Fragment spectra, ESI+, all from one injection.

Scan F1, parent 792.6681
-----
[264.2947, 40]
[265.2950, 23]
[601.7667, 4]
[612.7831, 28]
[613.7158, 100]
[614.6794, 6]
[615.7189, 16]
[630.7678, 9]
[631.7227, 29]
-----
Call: Ion formula C48H90NO7+; adduct and structure open. A better scan would help confirm this. Much of the strong signal is not assigned to this ion. Eluted at 3660 s.

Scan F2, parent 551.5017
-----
[95.0854, 41] C7H11+
[97.1010, 14] C7H13+
[109.1009, 31] C8H13+
[111.1166, 5] C8H15+
[123.1165, 19] C9H15+
[125.1321, 3] C9H17+
[137.1320, 9] C10H17+
[139.1476, 1]
[151.1477, 4] C11H19+
[165.1633, 3] C12H21+
[179.1792, 1]
[221.2255, 5] C16H29+
[239.2363, 27] C16H31O+
[253.2515, 1]
[383.1399, 3]
[439.2024, 16]
[495.2645, 33]
[551.5024, 100] C35H67O4+ (precursor)
-----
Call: Ion formula C35H67O4+; adduct and structure open. Eluted at 3632 s.

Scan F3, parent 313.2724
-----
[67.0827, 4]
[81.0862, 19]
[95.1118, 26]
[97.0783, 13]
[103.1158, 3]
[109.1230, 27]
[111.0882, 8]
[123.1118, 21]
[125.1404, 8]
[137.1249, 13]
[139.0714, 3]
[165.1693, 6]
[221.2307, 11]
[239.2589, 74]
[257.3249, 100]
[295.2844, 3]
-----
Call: Best ion formula, uncertain: C19H37O3+. A better scan would help confirm this. Much of the strong signal is not assigned to this ion. Eluted at 3636 s.

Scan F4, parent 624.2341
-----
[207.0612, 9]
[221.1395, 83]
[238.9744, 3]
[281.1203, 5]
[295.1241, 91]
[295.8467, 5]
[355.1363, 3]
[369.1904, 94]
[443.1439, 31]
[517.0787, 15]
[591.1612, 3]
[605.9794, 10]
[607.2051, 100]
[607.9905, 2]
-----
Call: Likely siloxane background ion. A better scan would help confirm this. Eluted at 3664 s.

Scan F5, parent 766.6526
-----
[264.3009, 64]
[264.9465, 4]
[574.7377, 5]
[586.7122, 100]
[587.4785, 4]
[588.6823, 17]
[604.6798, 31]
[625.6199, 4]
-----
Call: Ion formula C46H88NO7+; adduct and structure open. A better scan would help confirm this. Much of the strong signal is not assigned to this ion. Eluted at 3658 s.

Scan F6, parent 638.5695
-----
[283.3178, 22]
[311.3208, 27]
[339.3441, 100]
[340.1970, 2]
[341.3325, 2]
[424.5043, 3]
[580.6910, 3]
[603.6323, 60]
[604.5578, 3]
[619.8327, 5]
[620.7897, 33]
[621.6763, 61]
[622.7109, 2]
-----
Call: Best ion formula, uncertain: C39H76NO5+. Much of the strong signal is not assigned to this ion. Eluted at 3669 s.

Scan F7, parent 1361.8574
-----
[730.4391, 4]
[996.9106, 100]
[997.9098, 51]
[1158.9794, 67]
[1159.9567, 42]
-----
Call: Tentatively CCCCCCCCCCCCCC=CC(O)C(COC1OC(CO)C(OC2OC(CO)C(OC3OC(CO)C(O)C(O)C3NC(C)=O)C(OC3OC(CO)C(O)C(O)C3O)C2O)C(O)C1O)NC(=O)CCCCCCCCCCCCCCCCCCCCCCC or a related isomer (C68H126N2O23, [M+Na]+). A better scan would help confirm this. Eluted at 3624 s.

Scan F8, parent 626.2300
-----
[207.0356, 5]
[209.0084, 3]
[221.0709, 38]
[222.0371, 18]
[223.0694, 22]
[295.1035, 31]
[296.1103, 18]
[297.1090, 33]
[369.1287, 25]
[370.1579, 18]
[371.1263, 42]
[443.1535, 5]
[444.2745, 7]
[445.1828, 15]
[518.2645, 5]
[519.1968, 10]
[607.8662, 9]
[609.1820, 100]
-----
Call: Likely siloxane background ion. A better scan would help confirm this. Eluted at 3665 s.

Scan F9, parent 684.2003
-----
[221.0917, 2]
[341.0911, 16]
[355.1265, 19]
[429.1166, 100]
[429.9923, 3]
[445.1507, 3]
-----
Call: Likely siloxane background ion. A better scan would help confirm this. Eluted at 3628 s.

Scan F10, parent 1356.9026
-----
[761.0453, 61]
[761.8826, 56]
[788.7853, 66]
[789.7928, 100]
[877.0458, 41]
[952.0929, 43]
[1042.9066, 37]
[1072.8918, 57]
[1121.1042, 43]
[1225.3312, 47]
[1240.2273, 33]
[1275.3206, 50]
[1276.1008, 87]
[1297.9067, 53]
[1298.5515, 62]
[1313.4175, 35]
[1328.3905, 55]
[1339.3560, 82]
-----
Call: Best ion formula, uncertain: C68H130N3O23+. This ion alone may not settle the call. Much of the strong signal is not assigned to this ion. Eluted at 3620 s.

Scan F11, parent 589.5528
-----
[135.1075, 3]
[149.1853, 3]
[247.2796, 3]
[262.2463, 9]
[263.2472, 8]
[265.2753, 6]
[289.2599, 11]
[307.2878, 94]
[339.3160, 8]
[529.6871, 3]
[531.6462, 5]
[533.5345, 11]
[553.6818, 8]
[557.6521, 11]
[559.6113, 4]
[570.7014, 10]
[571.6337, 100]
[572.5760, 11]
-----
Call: Ion formula C39H73O3+; adduct and structure open. A better scan would help confirm this. Much of the strong signal is not assigned to this ion. Eluted at 3638 s.

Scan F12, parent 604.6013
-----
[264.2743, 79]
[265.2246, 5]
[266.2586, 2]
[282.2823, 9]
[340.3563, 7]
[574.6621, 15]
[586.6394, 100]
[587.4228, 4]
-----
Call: Best ion formula, uncertain: C40H78NO2+. Much of the strong signal is not assigned to this ion. Eluted at 3664 s.

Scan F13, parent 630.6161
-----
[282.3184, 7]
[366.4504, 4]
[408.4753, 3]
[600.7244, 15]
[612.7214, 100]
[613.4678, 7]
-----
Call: Ion formula C42H80NO2+; adduct and structure open. A better scan would help confirm this. Much of the strong signal is not assigned to this ion. Eluted at 3662 s.

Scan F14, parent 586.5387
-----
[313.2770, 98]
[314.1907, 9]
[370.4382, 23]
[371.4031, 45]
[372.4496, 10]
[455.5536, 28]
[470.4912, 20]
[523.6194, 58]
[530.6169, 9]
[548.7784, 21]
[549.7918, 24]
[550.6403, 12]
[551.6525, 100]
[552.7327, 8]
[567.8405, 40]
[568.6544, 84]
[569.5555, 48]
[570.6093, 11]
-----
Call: Best ion formula, uncertain: C35H72NO5+. Eluted at 3632 s.

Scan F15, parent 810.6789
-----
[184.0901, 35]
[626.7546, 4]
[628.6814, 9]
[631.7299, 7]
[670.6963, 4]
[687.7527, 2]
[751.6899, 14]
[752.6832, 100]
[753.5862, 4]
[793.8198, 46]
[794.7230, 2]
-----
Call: Tentatively the lipid HexCer 42:1;O3 (C48H93NO9, [M+H-H2O]+). Eluted at 3668 s.

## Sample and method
Source: Homo sapiens
Instrument: LTQ Orbitrap Velos
Method: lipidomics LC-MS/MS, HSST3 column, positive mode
Time: 48 h
Material: primary lung fibroblasts
Treatment: mock infection (control)
Data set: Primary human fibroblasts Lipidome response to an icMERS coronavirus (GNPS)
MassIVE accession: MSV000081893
